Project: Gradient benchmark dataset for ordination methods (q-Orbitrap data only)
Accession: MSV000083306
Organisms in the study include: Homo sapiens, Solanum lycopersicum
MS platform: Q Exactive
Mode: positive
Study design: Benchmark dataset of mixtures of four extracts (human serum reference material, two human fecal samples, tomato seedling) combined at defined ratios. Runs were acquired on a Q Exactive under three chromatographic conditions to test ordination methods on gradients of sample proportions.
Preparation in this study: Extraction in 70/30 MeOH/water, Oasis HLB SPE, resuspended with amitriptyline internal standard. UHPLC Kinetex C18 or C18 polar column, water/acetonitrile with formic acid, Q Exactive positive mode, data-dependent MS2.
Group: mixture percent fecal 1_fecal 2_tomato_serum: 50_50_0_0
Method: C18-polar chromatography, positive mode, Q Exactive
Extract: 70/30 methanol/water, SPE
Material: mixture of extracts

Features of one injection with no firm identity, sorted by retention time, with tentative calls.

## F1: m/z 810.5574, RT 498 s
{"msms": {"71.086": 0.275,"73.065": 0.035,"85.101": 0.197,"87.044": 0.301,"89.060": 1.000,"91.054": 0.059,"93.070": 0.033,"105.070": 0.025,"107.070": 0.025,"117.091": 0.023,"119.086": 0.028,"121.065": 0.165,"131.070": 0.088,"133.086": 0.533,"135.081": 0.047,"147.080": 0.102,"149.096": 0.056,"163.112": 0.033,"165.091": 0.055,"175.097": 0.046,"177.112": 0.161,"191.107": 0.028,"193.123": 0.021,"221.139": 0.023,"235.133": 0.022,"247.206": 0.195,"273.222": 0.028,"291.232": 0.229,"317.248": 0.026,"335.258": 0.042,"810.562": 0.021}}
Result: [M+NH4]+ of C41H76O14; a weak lead is CCCCCCCCCc1ccc(OCCOCCOCCOCCOCCOCCOCCOCCOCCOCCOCCOCCOCCO)cc1 or something close to it. (p = 0.52).
Peaks: 810.562 precursor; 335.258 C21H35O3+; 291.232 C19H31O2+; 247.206 C17H27O+; 177.112 C8H17O4+; 175.097 C8H15O4+; 165.091 C10H13O2+; 149.096 C10H13O+; 147.080 C10H11O+; 135.081 C9H11O+; 133.086 C6H13O3+; 131.070 C6H11O3+; 121.065 C8H9O+; 91.054 C7H7+; 89.060 C4H9O2+; 87.044 C4H7O2+; 85.101 C6H13+; 71.086 C5H11+
Candidates for C41H76O14 [M+NH4]+, with the chance of each: CCCCCCCCCc1ccc(OCCOCCOCCOCCOCCOCCOCCOCCOCCOCCOCCOCCOCCO)cc1 (0.12); CCCCCCC(C)(C)c1ccc(OCCOCCOCCOCCOCCOCCOCCOCCOCCOCCOCCOCCOCCO)cc1 (0.05); CCC(C)CCC(CC)c1ccc(OCCOCCOCCOCCOCCOCCOCCOCCOCCOCCOCCOCCOCCO)cc1 (0.05); CCCCCC(C)(CC)c1ccc(OCCOCCOCCOCCOCCOCCOCCOCCOCCOCCOCCOCCOCCO)cc1 (0.03); other (0.75)

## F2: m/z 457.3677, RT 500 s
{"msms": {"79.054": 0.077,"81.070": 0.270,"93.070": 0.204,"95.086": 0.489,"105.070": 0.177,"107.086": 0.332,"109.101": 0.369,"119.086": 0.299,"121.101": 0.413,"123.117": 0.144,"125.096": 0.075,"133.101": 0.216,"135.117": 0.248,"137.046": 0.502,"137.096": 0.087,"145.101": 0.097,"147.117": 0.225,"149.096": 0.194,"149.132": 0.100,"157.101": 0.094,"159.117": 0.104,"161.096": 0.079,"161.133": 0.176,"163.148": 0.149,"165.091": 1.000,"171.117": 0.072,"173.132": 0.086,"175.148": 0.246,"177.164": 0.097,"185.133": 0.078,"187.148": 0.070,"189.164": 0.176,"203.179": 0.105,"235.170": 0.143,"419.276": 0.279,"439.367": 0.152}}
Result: Small ions: 173.132 C13H17+, 171.117 C13H15+, 163.148 C12H19+, 161.133 C12H17+, 159.117 C12H15+, 157.101 C12H13+, 149.132 C11H17+, 149.096 C10H13O+, 147.117 C11H15+, 145.101 C11H13+, 137.096 C9H13O+, 137.046 C5H5N4O+, 133.101 C10H13+, 125.096 C8H13O+, 123.117 C9H15+, 119.086 C9H11+, 109.101 C8H13+, 107.086 C8H11+, 105.070 C8H9+, 95.086 C7H11+, 93.070 C7H9+, 81.070 C6H9+, 79.054 C6H7+. No formula scored well. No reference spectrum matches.

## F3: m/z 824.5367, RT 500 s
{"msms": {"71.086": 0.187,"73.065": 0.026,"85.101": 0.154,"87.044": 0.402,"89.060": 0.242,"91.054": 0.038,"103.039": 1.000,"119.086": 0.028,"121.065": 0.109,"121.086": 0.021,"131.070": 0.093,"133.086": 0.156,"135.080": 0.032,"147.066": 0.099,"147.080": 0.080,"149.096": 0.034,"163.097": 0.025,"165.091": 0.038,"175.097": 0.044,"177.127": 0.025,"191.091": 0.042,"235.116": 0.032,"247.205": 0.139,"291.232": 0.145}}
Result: [M+NH4]+ of C41H74O15; a weak lead is CCCCCCCCCc1ccc(OCCOCCOCCOCCOCCOCCOCCOCCOCCOCCOCCOCCOCC(=O)O)cc1 or something close to it. Likely class: Phenol ethers. (p = 0.53).
Peaks: 291.232 C19H31O2+; 247.205 C17H27O+; 191.091 C8H15O5+; 175.097 C8H15O4+; 147.080 C10H11O+; 147.066 C6H11O4+; 133.086 C6H13O3+; 131.070 C6H11O3+; 121.065 C8H9O+; 103.039 C4H7O3+; 89.060 C4H9O2+; 87.044 C4H7O2+; 85.101 C6H13+; 71.086 C5H11+
Candidates for C41H74O15 [M+NH4]+, with the chance of each: CCCCCCCCCc1ccc(OCCOCCOCCOCCOCCOCCOCCOCCOCCOCCOCCOCCOCC(=O)O)cc1 (0.38); CCC(C)CCC(CC)c1ccc(OCCOCCOCCOCCOCCOCCOCCOCCOCCOCCOCCOCCOCC(=O)O)cc1 (0.06); CCCCCCCCc1ccc(OCCOCCOCCOCCOCCOCCOCCOCCOCCOCCOCCOCCOCC(=O)OC)cc1 (0.03); other (0.53)

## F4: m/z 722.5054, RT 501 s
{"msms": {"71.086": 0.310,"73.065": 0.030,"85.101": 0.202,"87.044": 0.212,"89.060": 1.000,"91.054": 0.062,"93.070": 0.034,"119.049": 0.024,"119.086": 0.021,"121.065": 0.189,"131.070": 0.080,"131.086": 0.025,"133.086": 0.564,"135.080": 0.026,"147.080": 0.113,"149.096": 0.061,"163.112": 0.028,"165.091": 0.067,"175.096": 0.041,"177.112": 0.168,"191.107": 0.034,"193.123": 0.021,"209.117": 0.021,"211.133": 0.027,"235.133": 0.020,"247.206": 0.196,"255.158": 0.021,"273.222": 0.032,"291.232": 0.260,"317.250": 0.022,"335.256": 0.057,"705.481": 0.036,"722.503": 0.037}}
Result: [M+NH4]+ of C37H68O12; a weak lead is CCCCCCCCCc1ccc(OCCOCCOCCOCCOCCOCCOCCOCCOCCOCCOCCO)cc1 or something close to it. (p = 0.52).
Peaks: 722.503 precursor; 291.232 C19H31O2+; 247.206 C17H27O+; 177.112 C8H17O4+; 175.096 C8H15O4+; 165.091 C10H13O2+; 149.096 C10H13O+; 147.080 C10H11O+; 133.086 C6H13O3+; 131.070 C6H11O3+; 121.065 C8H9O+; 91.054 C7H7+; 89.060 C4H9O2+; 87.044 C4H7O2+; 85.101 C6H13+; 71.086 C5H11+
Candidates for C37H68O12 [M+NH4]+, with the chance of each: CCCCCCCCCc1ccc(OCCOCCOCCOCCOCCOCCOCCOCCOCCOCCOCCO)cc1 (0.20); CCCCCCC(C)(C)c1ccc(OCCOCCOCCOCCOCCOCCOCCOCCOCCOCCOCCO)cc1 (0.11); CCC(C)CCC(CC)c1ccc(OCCOCCOCCOCCOCCOCCOCCOCCOCCOCCOCCO)cc1 (0.06); other (0.63)

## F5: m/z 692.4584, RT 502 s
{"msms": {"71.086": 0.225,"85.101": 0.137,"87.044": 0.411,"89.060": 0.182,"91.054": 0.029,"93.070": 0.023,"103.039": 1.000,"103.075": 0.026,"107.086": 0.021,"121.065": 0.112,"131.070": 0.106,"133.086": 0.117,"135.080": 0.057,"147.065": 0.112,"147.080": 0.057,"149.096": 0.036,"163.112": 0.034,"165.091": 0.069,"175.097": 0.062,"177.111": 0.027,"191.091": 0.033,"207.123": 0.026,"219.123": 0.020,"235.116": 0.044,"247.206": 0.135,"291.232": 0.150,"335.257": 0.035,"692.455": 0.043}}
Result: [M+NH4]+ of C35H62O12; a weak lead is CCCCCCCCCc1ccc(OCCOCCOCCOCCOCCOCCOCCOCCOCCOCC(=O)O)cc1 or something close to it. (p = 0.53).
Peaks: 692.455 precursor; 291.232 C19H31O2+; 247.206 C17H27O+; 175.097 C8H15O4+; 165.091 C10H13O2+; 147.080 C10H11O+; 147.065 C6H11O4+; 135.080 C9H11O+; 133.086 C6H13O3+; 131.070 C6H11O3+; 121.065 C8H9O+; 103.039 C4H7O3+; 89.060 C4H9O2+; 87.044 C4H7O2+; 85.101 C6H13+; 71.086 C5H11+
Candidates for C35H62O12 [M+NH4]+, with the chance of each: CCCCCCCCCc1ccc(OCCOCCOCCOCCOCCOCCOCCOCCOCCOCC(=O)O)cc1 (0.25); CCC(C)CCC(CC)c1ccc(OCCOCCOCCOCCOCCOCCOCCOCCOCCOCC(=O)O)cc1 (0.06); other (0.69)

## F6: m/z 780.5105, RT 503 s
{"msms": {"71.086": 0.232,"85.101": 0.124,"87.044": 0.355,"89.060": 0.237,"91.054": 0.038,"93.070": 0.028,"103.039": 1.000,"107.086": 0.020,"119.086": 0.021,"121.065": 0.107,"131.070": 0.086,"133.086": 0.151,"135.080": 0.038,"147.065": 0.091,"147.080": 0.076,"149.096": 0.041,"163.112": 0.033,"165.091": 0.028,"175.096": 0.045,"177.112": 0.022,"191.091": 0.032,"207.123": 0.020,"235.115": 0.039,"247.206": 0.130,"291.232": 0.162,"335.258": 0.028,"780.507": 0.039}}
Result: [M+NH4]+ of C39H70O14; a weak lead is CCCCCCCCCc1ccc(OCCOCCOCCOCCOCCOCCOCCOCCOCCOCCOCCOCC(=O)O)cc1 or something close to it. (p = 0.53).
Peaks: 780.507 precursor; 291.232 C19H31O2+; 247.206 C17H27O+; 175.096 C8H15O4+; 149.096 C10H13O+; 147.080 C10H11O+; 147.065 C6H11O4+; 133.086 C6H13O3+; 131.070 C6H11O3+; 121.065 C8H9O+; 103.039 C4H7O3+; 89.060 C4H9O2+; 87.044 C4H7O2+; 85.101 C6H13+; 71.086 C5H11+
Candidates for C39H70O14 [M+NH4]+, with the chance of each: CCCCCCCCCc1ccc(OCCOCCOCCOCCOCCOCCOCCOCCOCCOCCOCCOCC(=O)O)cc1 (0.25); CCC(C)CCC(CC)c1ccc(OCCOCCOCCOCCOCCOCCOCCOCCOCCOCCOCCOCC(=O)O)cc1 (0.06); other (0.69)

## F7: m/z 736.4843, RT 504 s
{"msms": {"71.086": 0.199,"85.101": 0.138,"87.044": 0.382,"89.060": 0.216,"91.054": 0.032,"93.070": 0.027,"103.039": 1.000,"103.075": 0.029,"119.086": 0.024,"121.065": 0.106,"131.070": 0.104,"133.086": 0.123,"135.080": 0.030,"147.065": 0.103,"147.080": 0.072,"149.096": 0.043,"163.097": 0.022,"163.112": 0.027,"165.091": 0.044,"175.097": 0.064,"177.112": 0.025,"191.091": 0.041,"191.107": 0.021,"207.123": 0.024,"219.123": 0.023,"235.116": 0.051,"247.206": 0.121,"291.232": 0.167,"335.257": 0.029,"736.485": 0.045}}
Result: [M+NH4]+ of C37H66O13; a weak lead is CCCCCCCCCc1ccc(OCCOCCOCCOCCOCCOCCOCCOCCOCCOCCOCC(=O)O)cc1 or something close to it. Likely class: Phenol ethers. (p = 0.53).
Peaks: 736.485 precursor; 291.232 C19H31O2+; 247.206 C17H27O+; 191.091 C8H15O5+; 175.097 C8H15O4+; 165.091 C10H13O2+; 149.096 C10H13O+; 147.080 C10H11O+; 147.065 C6H11O4+; 133.086 C6H13O3+; 131.070 C6H11O3+; 121.065 C8H9O+; 103.039 C4H7O3+; 89.060 C4H9O2+; 87.044 C4H7O2+; 85.101 C6H13+; 71.086 C5H11+
Candidates for C37H66O13 [M+NH4]+, with the chance of each: CCCCCCCCCc1ccc(OCCOCCOCCOCCOCCOCCOCCOCCOCCOCCOCC(=O)O)cc1 (0.27); CCC(C)CCC(CC)c1ccc(OCCOCCOCCOCCOCCOCCOCCOCCOCCOCCOCC(=O)O)cc1 (0.07); other (0.66)

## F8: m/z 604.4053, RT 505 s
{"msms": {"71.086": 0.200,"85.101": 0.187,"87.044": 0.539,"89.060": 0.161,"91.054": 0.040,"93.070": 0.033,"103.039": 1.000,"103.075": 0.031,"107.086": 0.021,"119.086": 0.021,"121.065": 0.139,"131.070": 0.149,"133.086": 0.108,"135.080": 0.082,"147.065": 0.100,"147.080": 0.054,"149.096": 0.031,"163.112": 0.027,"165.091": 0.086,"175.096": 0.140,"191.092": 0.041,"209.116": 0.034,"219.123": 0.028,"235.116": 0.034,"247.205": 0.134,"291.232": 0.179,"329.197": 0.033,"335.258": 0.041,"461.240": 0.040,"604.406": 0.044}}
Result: [M+NH4]+ of C31H54O10; a weak lead is CCCCCCCCCc1ccc(OCCOCCOCCOCCOCCOCCOCCOCC(=O)O)cc1 or something close to it. Likely class: Phenol ethers. (p = 0.53).
Peaks: 604.406 precursor; 335.258 C21H35O3+; 291.232 C19H31O2+; 247.205 C17H27O+; 191.092 C8H15O5+; 175.096 C8H15O4+; 165.091 C10H13O2+; 147.080 C10H11O+; 147.065 C6H11O4+; 135.080 C9H11O+; 133.086 C6H13O3+; 131.070 C6H11O3+; 121.065 C8H9O+; 103.039 C4H7O3+; 89.060 C4H9O2+; 87.044 C4H7O2+; 85.101 C6H13+; 71.086 C5H11+
Candidates for C31H54O10 [M+NH4]+, with the chance of each: CCCCCCCCCc1ccc(OCCOCCOCCOCCOCCOCCOCCOCC(=O)O)cc1 (0.23); CCC(C)CCC(CC)c1ccc(OCCOCCOCCOCCOCCOCCOCCOCC(=O)O)cc1 (0.05); CCCCCCC(C)(C)c1ccc(OCCOCCOCCOCCOCCOCCOCCOCC(=O)O)cc1 (in silico) (0.03); other (0.69)

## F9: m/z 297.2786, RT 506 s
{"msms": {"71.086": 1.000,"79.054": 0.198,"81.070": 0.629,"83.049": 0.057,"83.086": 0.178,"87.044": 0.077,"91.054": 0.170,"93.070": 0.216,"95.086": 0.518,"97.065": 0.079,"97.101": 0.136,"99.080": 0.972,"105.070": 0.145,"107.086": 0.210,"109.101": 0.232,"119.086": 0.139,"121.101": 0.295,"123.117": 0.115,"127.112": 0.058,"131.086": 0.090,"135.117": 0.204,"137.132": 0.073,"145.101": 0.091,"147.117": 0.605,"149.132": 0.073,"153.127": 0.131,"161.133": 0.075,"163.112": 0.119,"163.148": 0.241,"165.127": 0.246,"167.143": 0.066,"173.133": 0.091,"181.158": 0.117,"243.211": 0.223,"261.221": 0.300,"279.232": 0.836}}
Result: Best ion formula, uncertain: C19H37O2+. (p = 0.66).
Peaks: 181.158 C12H21O+; 167.143 C11H19O+; 163.148 C12H19+; 161.133 C12H17+; 153.127 C10H17O+; 149.132 C11H17+; 147.117 C11H15+; 137.132 C10H17+; 127.112 C8H15O+; 123.117 C9H15+; 119.086 C9H11+; 109.101 C8H13+; 107.086 C8H11+; 105.070 C8H9+; 99.080 C6H11O+; 97.101 C7H13+; 97.065 C6H9O+; 95.086 C7H11+; 93.070 C7H9+; 91.054 C7H7+; 87.044 C4H7O2+; 83.086 C6H11+; 83.049 C5H7O+; 81.070 C6H9+; 79.054 C6H7+; 71.086 C5H11+

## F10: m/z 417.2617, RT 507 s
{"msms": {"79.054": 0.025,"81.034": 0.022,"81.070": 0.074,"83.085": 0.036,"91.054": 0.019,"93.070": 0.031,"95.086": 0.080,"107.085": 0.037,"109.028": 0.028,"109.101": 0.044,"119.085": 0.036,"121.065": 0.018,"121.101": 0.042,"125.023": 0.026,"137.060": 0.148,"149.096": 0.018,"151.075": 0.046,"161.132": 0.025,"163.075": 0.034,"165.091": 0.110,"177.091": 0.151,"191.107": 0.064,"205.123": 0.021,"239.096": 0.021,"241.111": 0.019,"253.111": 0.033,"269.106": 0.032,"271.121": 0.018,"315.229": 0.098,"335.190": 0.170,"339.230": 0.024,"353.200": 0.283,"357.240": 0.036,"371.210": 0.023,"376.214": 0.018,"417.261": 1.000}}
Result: Best ion formula, uncertain: C23H38NaO5+. (p = 0.55).
Peaks: 417.261 precursor; 357.240 C21H34NaO3+ loss of C2H4O2; 339.230 C21H32NaO2+ loss of C2H6O3; 315.229 C19H32NaO2+; 205.123 C13H17O2+; 191.107 C12H15O2+; 177.091 C11H13O2+; 165.091 C10H13O2+; 163.075 C10H11O2+; 161.132 C12H17+; 151.075 C9H11O2+; 149.096 C10H13O+; 137.060 C8H9O2+; 125.023 C6H5O3+; 121.065 C8H9O+; 119.085 C9H11+; 109.101 C8H13+; 109.028 C6H5O2+; 107.085 C8H11+; 95.086 C7H11+; 93.070 C7H9+; 91.054 C7H7+; 83.085 C6H11+; 81.070 C6H9+; 81.034 C5H5O+; 79.054 C6H7+

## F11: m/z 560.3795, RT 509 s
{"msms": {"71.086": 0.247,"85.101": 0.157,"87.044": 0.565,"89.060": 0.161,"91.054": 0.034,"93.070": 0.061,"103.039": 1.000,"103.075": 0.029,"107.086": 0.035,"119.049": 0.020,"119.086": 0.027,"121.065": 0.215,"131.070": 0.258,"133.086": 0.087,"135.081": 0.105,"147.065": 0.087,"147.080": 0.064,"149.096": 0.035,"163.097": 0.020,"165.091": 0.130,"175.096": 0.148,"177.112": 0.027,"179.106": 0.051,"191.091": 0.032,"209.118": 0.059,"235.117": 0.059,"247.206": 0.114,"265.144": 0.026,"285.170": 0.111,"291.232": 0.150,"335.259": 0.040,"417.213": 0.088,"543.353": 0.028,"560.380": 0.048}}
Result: [M+NH4]+ of C29H50O9; a weak lead is CCCCCCCCCc1ccc(OCCOCCOCCOCCOCCOCCOCC(=O)O)cc1 or something close to it. (p = 0.52).
Peaks: 560.380 precursor; 417.213 C20H33O9+; 291.232 C19H31O2+; 285.170 C15H25O5+; 247.206 C17H27O+; 235.117 C10H19O6+; 209.118 C12H17O3+; 179.106 C11H15O2+; 175.096 C8H15O4+; 165.091 C10H13O2+; 147.080 C10H11O+; 147.065 C6H11O4+; 135.081 C9H11O+; 133.086 C6H13O3+; 131.070 C6H11O3+; 121.065 C8H9O+; 103.039 C4H7O3+; 93.070 C7H9+; 89.060 C4H9O2+; 87.044 C4H7O2+; 85.101 C6H13+; 71.086 C5H11+
Candidates for C29H50O9 [M+NH4]+, with the chance of each: CCCCCCCCCc1ccc(OCCOCCOCCOCCOCCOCCOCC(=O)O)cc1 (0.19); CCC(C)CCC(CC)c1ccc(OCCOCCOCCOCCOCCOCCOCC(=O)O)cc1 (0.08); other (0.73)

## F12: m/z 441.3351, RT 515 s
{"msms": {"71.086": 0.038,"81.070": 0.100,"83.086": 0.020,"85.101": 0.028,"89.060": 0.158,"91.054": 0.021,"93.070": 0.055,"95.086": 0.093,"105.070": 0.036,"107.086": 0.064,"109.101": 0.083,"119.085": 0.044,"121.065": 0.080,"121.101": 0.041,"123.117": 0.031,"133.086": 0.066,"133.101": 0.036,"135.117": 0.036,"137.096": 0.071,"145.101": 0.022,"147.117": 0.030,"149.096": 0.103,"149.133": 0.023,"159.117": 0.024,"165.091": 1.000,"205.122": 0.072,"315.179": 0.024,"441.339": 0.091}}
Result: [M+H]+ of C29H44O3; a weak lead is 13'-hydroxy-alpha-tocotrienol, CC(=CCCC(C)=CCCC(C)=CCCC1(C)CCc2c(C)c(O)c(C)c(C)c2O1)CO or something close to it. Likely class: Prenol lipids. (p = 0.51).
Peaks: 441.339 precursor; 205.122 C13H17O2+; 165.091 C10H13O2+; 149.096 C10H13O+; 137.096 C9H13O+; 121.065 C8H9O+; 119.085 C9H11+; 109.101 C8H13+; 107.086 C8H11+; 95.086 C7H11+; 93.070 C7H9+; 81.070 C6H9+
Candidates for C29H44O3 [M+H]+, with the chance of each: 13'-hydroxy-alpha-tocotrienol, CC(=CCCC(C)=CCCC(C)=CCCC1(C)CCc2c(C)c(O)c(C)c(C)c2O1)CO (0.18); Vatiquinone, CC(C)=CCCC(C)=CCCC(C)=CCCC(C)(O)CCC1=C(C)C(=O)C(C)=C(C)C1=O (0.06); other (0.76)

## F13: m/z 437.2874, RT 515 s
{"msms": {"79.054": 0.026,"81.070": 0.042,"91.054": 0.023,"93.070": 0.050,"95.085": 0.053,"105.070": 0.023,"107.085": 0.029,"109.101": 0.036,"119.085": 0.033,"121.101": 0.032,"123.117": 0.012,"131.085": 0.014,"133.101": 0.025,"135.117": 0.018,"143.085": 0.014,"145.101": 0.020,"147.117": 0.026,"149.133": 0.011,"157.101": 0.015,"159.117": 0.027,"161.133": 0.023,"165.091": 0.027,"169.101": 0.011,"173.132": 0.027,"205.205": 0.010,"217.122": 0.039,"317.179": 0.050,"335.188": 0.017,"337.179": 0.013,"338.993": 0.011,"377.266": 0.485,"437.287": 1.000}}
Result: Best ion formula, uncertain: C23H42NaO6+. (p = 0.55).
Peaks: 437.287 precursor; 377.266 C21H38NaO4+ loss of C2H4O2; 217.122 C14H17O2+; 173.132 C13H17+; 165.091 C10H13O2+; 161.133 C12H17+; 159.117 C12H15+; 147.117 C11H15+; 145.101 C11H13+; 133.101 C10H13+; 119.085 C9H11+; 109.101 C8H13+; 107.085 C8H11+; 105.070 C8H9+; 95.085 C7H11+; 93.070 C7H9+; 91.054 C7H7+; 81.070 C6H9+; 79.054 C6H7+

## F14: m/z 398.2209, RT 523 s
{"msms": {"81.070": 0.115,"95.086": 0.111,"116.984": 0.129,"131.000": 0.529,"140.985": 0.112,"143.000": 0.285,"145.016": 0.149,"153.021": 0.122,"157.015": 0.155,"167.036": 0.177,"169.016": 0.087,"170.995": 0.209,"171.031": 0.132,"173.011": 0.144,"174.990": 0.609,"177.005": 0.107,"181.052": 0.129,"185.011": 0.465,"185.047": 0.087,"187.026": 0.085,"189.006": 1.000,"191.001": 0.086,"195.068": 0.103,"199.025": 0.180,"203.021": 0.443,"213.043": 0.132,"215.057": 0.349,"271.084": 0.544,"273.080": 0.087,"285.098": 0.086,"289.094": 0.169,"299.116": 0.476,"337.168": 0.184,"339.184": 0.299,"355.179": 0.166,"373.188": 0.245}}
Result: Small ions: 95.086 C7H11+, 81.070 C6H9+. No formula scored well. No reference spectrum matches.

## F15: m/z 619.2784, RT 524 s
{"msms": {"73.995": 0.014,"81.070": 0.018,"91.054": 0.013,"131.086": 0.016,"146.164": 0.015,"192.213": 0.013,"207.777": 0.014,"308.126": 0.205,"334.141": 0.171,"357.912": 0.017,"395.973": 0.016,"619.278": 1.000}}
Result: [M+Na]+ of C36H40N2O6; a weak lead is O=C(C1C(C=CC=Cc2ccc3c(c2)OCO3)C(C=Cc2ccc3c(c2)OCO3)C1C(=O)N1CCCCC1)N1CCCCC1 or something close to it. Likely class: Benzodioxoles. Another ion of the same compound would help confirm this. (p = 0.51).
Peaks: 619.278 precursor; 334.141 C19H21NNaO3+; 308.126 C17H19NNaO3+; 131.086 C10H11+; 91.054 C7H7+; 81.070 C6H9+

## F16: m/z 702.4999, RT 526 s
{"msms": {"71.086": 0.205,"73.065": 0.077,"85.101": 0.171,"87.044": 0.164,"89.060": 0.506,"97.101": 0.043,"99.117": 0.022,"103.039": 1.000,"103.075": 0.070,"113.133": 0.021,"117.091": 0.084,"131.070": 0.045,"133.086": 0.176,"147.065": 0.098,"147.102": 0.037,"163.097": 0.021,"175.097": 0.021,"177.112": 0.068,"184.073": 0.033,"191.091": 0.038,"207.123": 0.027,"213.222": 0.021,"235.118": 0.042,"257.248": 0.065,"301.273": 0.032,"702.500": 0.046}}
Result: [M+NH4]+ of C34H68O13; a weak lead is CCCCCCCCCCCCOCCOCCOCCOCCOCCOCCOCCOCCOCCOCCOCC(=O)O or something close to it. (p = 0.52).
Peaks: 702.500 precursor; 257.248 C16H33O2+; 235.118 C10H19O6+; 177.112 C8H17O4+; 147.065 C6H11O4+; 133.086 C6H13O3+; 131.070 C6H11O3+; 117.091 C6H13O2+; 103.075 C5H11O2+; 103.039 C4H7O3+; 97.101 C7H13+; 89.060 C4H9O2+; 87.044 C4H7O2+; 85.101 C6H13+; 73.065 C4H9O+; 71.086 C5H11+
Candidates for C34H68O13 [M+NH4]+, with the chance of each: CCCCCCCCCCCCOCCOCCOCCOCCOCCOCCOCCOCCOCCOCCOCC(=O)O (0.33); other (0.67)
